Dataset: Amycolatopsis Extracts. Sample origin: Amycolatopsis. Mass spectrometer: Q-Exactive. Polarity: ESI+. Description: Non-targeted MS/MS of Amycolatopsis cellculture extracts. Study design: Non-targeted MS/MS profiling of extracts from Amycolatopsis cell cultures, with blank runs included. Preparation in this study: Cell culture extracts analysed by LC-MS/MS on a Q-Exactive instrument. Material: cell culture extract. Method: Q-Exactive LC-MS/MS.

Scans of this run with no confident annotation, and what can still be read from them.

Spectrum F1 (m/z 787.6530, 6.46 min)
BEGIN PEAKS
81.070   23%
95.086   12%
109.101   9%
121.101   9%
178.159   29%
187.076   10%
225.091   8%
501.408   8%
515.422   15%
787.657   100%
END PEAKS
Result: Low-mass fragments fit 121.101 C9H13+, 109.101 C8H13+, 95.086 C7H11+, 81.070 C6H9+. Formula: undetermined. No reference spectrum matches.

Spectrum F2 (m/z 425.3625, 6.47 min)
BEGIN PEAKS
81.070   36% "C6H9+"
85.101   100% "C6H13+"
95.086   2%
109.065   16% "C7H9O+"
127.075   20% "C7H11O2+"
127.148   8% "C9H19+"
155.070   82% "C8H11O3+"
173.082   6% "C8H13O4+"
281.211   5% "C17H29O3+"
408.286   4%
END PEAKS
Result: [M+H]+ of C26H48O4, probably DINCH, CC(C)CCCCCCOC(=O)C1CCCCC1C(=O)OCCCCCCC(C)C. Likely class: Fatty Acyls. (p = 0.82).
Chance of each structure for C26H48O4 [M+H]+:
DINCH, CC(C)CCCCCCOC(=O)C1CCCCC1C(=O)OCCCCCCC(C)C (0.82)
dinonyl cyclohexane-1,2-dicarboxylate, CCCCCCCCCOC(=O)C1CCCCC1C(=O)OCCCCCCCCC (0.04)
not listed (0.14)

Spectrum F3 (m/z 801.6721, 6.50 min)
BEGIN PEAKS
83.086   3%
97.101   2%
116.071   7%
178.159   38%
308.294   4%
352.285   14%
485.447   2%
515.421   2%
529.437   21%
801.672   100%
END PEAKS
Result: Low-mass fragments fit 116.071 C5H10NO2+, 97.101 C7H13+, 83.086 C6H11+. Formula: undetermined. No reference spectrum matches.

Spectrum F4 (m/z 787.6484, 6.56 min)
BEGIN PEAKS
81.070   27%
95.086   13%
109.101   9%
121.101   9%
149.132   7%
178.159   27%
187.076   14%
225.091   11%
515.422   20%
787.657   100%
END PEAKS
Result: Low-mass fragments fit 149.132 C11H17+, 121.101 C9H13+, 109.101 C8H13+, 95.086 C7H11+, 81.070 C6H9+. Formula: undetermined. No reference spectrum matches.

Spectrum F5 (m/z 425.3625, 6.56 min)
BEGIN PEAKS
79.054   1%
81.070   50% "C6H9+"
85.101   67% "C6H13+"
109.065   21% "C7H9O+"
127.075   23% "C7H11O2+"
127.148   6% "C9H19+"
155.070   100% "C8H11O3+"
173.081   5% "C8H13O4+"
281.212   2%
END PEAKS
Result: [M+H]+ of C26H48O4, probably DINCH, CC(C)CCCCCCOC(=O)C1CCCCC1C(=O)OCCCCCCC(C)C. Likely class: Fatty Acyls. (p = 0.82).
Chance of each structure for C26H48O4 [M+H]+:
DINCH, CC(C)CCCCCCOC(=O)C1CCCCC1C(=O)OCCCCCCC(C)C (0.82)
dinonyl cyclohexane-1,2-dicarboxylate, CCCCCCCCCOC(=O)C1CCCCC1C(=O)OCCCCCCCCC (0.04)
not listed (0.14)

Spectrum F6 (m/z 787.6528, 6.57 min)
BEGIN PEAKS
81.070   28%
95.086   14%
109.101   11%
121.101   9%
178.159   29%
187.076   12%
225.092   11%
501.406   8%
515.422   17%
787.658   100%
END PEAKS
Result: Low-mass fragments fit 121.101 C9H13+, 109.101 C8H13+, 95.086 C7H11+, 81.070 C6H9+. Formula: undetermined. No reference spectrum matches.

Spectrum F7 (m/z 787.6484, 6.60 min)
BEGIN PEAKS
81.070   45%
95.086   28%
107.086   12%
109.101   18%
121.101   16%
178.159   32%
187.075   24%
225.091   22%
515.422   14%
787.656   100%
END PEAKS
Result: Low-mass fragments fit 121.101 C9H13+, 109.101 C8H13+, 107.086 C8H11+, 95.086 C7H11+, 81.070 C6H9+. Formula: undetermined. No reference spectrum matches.

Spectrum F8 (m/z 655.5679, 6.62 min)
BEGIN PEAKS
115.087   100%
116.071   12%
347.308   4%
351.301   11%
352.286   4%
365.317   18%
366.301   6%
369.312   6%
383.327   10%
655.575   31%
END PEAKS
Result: Low-mass fragments fit 116.071 C5H10NO2+, 115.087 C5H11N2O+. Formula: undetermined. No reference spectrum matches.

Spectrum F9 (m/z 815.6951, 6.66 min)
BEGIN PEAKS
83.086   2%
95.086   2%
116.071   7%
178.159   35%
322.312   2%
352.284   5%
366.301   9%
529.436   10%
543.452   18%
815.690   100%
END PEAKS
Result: Low-mass fragments fit 116.071 C5H10NO2+, 95.086 C7H11+, 83.086 C6H11+. Formula: undetermined. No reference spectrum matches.

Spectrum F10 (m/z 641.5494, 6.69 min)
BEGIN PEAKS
115.087   100% "C5H11N2O+"
116.071   12% "C5H10NO2+"
133.097   3%
141.066   3%
159.077   3%
333.290   6% "C21H37N2O+"
351.301   22% "C21H39N2O2+"
352.285   8% "C21H38NO3+"
369.312   13% "C21H41N2O3+"
641.551   28% "precursor"
END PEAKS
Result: C37H73N2O6+; most likely C37H72N2O6 as [M+H]+. No structure assigned. This scan alone may not settle the call. (p = 0.71).
Chance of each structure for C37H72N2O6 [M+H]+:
CCCCCCCCCCCCCC(O)CC(=O)OC(CCCCCCCCCCCCC)CC(=O)NC(CCCN)C(=O)O (in silico) (0.08)
CC(C)CCCCCCCCCCC(O)CC(=O)OC(CCCCCCCCCCC(C)C)CC(=O)NC(CCCN)C(=O)O (in silico) (0.04)
not listed (0.88)

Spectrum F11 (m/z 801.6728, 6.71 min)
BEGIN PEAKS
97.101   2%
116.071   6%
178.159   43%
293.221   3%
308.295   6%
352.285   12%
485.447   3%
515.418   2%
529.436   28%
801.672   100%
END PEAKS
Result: Low-mass fragments fit 116.071 C5H10NO2+, 97.101 C7H13+. Formula: undetermined. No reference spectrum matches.

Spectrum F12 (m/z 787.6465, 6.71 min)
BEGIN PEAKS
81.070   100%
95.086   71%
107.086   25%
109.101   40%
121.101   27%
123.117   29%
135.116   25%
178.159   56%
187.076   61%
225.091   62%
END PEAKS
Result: Low-mass fragments fit 135.116 C10H15+, 123.117 C9H15+, 121.101 C9H13+, 109.101 C8H13+, 107.086 C8H11+, 95.086 C7H11+, 81.070 C6H9+. Formula: undetermined. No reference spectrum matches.

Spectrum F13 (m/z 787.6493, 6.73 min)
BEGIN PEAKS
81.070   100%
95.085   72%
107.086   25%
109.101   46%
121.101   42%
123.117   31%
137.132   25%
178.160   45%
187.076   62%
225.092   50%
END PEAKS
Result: Low-mass fragments fit 137.132 C10H17+, 123.117 C9H15+, 121.101 C9H13+, 109.101 C8H13+, 107.086 C8H11+, 95.085 C7H11+, 81.070 C6H9+. Formula: undetermined. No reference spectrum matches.

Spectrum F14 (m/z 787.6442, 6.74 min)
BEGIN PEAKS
81.070   100% "C6H9+"
95.086   53% "C7H11+"
109.101   32% "C8H13+"
121.101   34% "C9H13+"
123.117   25% "C9H15+"
135.117   21% "C10H15+"
149.132   21% "C11H17+"
178.159   31%
187.075   40% "C12H11O2+"
225.091   40% "C15H13O2+"
END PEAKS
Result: C56H83O2+; most likely C56H82O2 as [M+H]+. No structure assigned. Likely class: Prenol lipids. (p = 0.81).
Chance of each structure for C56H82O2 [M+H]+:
beta-dihydromenaquinone-9, CC(C)=CCCC(C)=CCCC(C)=CCCC(C)=CCCC(C)=CCCC(C)=CCCC(C)=CCCC(C)CCCC(C)=CCC1=C(C)C(=O)c2ccccc2C1=O (0.16)
not listed (0.84)

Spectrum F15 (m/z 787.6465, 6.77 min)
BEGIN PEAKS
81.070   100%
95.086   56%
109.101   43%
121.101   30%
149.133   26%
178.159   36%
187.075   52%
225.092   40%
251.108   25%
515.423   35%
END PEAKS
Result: Low-mass fragments fit 149.133 C11H17+, 121.101 C9H13+, 109.101 C8H13+, 95.086 C7H11+, 81.070 C6H9+. Formula: undetermined. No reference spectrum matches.

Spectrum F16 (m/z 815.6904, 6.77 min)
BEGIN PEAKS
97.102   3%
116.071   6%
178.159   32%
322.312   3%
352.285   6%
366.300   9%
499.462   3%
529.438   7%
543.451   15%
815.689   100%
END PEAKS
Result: Low-mass fragments fit 116.071 C5H10NO2+, 97.102 C7H13+. Formula: undetermined. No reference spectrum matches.

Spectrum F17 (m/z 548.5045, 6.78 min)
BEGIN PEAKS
85.101   3%
107.049   100% "C7H7O+"
121.065   3%
149.060   82% "C9H9O2+"
163.112   9% "C11H15O+"
167.070   29% "C9H11O3+"
199.169   8% "C12H23O2+"
205.123   4% "C13H17O2+"
419.352   20% "C27H47O3+"
447.347   3%
END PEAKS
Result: Tentatively Irganox 1076, CCCCCCCCCCCCCCCCCCOC(=O)CCc1cc(C(C)(C)C)c(O)c(C(C)(C)C)c1 or a related isomer (C35H62O3, [M+NH4]+). Likely class: Fatty Acyls. (p = 0.68).
Chance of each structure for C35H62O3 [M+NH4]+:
Irganox 1076, CCCCCCCCCCCCCCCCCCOC(=O)CCc1cc(C(C)(C)C)c(O)c(C(C)(C)C)c1 (0.68)
not listed (0.32)

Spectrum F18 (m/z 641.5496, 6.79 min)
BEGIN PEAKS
115.087   100% "C5H11N2O+"
116.071   12% "C5H10NO2+"
141.066   2%
159.077   3%
333.290   6% "C21H37N2O+"
351.301   25% "C21H39N2O2+"
352.285   10% "C21H38NO3+"
369.311   15% "C21H41N2O3+"
527.372   7%
585.451   7%
END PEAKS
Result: C37H73N2O6+; most likely C37H72N2O6 as [M+H]+. No structure assigned. Likely class: Carboxylic acids and derivatives. This scan alone may not settle the call. (p = 0.86).
Chance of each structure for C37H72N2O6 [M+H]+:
CCCCCCCCCCCCCC(O)CC(=O)OC(CCCCCCCCCCCCC)CC(=O)NC(CCCN)C(=O)O (in silico) (0.09)
CC(C)CCCCCCCCCCC(O)CC(=O)OC(CCCCCCCCCCC(C)C)CC(=O)NC(CCCN)C(=O)O (in silico) (0.04)
not listed (0.87)

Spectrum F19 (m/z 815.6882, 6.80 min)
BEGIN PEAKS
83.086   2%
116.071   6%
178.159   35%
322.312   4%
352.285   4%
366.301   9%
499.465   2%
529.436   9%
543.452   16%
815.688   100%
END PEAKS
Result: Low-mass fragments fit 116.071 C5H10NO2+, 83.086 C6H11+. Formula: undetermined. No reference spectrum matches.

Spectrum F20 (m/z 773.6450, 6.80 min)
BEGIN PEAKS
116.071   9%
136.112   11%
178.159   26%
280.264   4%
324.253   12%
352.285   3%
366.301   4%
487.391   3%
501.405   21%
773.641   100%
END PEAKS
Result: Low-mass fragments fit 136.112 C9H14N+, 116.071 C5H10NO2+. Formula: undetermined. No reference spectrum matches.

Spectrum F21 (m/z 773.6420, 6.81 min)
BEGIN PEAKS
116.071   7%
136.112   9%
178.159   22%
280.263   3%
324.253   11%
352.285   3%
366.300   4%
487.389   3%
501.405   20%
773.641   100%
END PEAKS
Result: Low-mass fragments fit 136.112 C9H14N+, 116.071 C5H10NO2+. Formula: undetermined. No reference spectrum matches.

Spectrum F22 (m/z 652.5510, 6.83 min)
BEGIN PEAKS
165.091   5% "C10H13O2+"
189.091   4%
207.102   9% "C12H15O3+"
253.107   12% "C13H17O5+"
309.169   30% "C17H25O5+"
477.394   11% "C30H53O4+"
495.266   6%
505.388   8%
561.452   80%
617.514   100% "C39H69O5+ (H2O + NH3 lost)"
END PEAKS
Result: C39H74NO6+; most likely C39H70O6 as [M+NH4]+. No structure assigned. (p = 0.77)

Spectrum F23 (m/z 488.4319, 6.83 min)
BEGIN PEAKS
89.023   100% "C3H5O3+"
107.034   6% "C3H7O4+"
113.133   4%
117.019   3%
135.029   49% "C4H7O5+"
236.164   5% "C14H22NO2+"
247.154   1%
374.378   8% "C26H48N+"
443.336   4%
447.359   10%
END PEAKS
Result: C28H58NO5+; most likely C28H54O5 as [M+NH4]+. No structure assigned. (p = 0.70)

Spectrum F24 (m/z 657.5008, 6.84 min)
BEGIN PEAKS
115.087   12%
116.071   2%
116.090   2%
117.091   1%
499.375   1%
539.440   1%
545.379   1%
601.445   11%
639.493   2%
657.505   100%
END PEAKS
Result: Losses from the precursor: H2O to 639.493. Low-mass fragments fit 116.071 C5H10NO2+, 115.087 C5H11N2O+. Formula: undetermined. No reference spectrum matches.

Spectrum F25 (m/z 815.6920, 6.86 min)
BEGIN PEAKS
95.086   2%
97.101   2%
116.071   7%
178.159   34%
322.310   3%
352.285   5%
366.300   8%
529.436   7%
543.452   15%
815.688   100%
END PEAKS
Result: Low-mass fragments fit 116.071 C5H10NO2+, 97.101 C7H13+, 95.086 C7H11+. Formula: undetermined. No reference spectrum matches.

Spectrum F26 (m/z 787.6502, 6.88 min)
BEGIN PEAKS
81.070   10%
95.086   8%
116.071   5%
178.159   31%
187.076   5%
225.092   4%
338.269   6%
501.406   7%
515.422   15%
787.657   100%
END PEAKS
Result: Low-mass fragments fit 116.071 C5H10NO2+, 95.086 C7H11+, 81.070 C6H9+. Formula: undetermined. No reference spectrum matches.

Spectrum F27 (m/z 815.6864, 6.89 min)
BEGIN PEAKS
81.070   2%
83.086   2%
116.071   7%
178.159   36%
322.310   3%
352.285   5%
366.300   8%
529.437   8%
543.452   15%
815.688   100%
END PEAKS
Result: Low-mass fragments fit 116.071 C5H10NO2+, 83.086 C6H11+, 81.070 C6H9+. Formula: undetermined. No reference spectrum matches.

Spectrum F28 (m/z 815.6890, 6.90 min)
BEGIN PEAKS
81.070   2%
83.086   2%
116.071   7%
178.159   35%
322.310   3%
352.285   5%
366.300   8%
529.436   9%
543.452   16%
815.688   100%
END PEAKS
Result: Low-mass fragments fit 116.071 C5H10NO2+, 83.086 C6H11+, 81.070 C6H9+. Formula: undetermined. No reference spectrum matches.

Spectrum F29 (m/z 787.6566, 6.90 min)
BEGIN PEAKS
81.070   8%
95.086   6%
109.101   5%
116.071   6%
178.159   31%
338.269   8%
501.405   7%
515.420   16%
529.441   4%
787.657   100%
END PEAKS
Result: Low-mass fragments fit 116.071 C5H10NO2+, 109.101 C8H13+, 95.086 C7H11+, 81.070 C6H9+. Formula: undetermined. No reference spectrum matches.

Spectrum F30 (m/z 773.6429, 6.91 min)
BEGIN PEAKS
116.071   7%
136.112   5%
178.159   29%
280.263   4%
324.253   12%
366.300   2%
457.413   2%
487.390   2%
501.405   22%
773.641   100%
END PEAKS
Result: Low-mass fragments fit 136.112 C9H14N+, 116.071 C5H10NO2+. Formula: undetermined. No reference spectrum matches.
